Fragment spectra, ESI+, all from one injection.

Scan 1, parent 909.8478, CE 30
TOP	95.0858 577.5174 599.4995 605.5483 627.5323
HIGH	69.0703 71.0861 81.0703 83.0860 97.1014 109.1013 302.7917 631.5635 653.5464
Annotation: No confident match or formula. The spectrum may be mixed. Eluted at 1269 s.

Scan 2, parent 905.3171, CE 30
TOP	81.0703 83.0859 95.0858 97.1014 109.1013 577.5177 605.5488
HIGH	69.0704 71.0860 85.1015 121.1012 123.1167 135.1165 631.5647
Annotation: No annotation. The spectrum may be mixed. Eluted at 1270 s.

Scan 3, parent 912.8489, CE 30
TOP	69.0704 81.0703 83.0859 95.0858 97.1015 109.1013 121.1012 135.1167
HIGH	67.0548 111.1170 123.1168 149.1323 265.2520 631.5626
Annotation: Not annotated. Eluted at 1270 s.

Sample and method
MS platform: Thermo Q Exactive HF-X Orbitrap
Preparation in this study: Cells treated 24 h, MTBE/methanol lipid extraction with SPLASH LIPIDOMIX internal standard; reversed phase C30 LC, Q Exactive HF-X, polarity switching, MS 200-1400 m/z.
Run details: method: data-dependent MS2, positive mode; run type: pooled QC; chromatography: Reversed phase; Thermo Accucore C30 (150 x 2.1mm,2.6um); material: Hep3B Cells
Study: Hep3B PNPLA3 wild type and PNPLA3(I148M) lipidomics
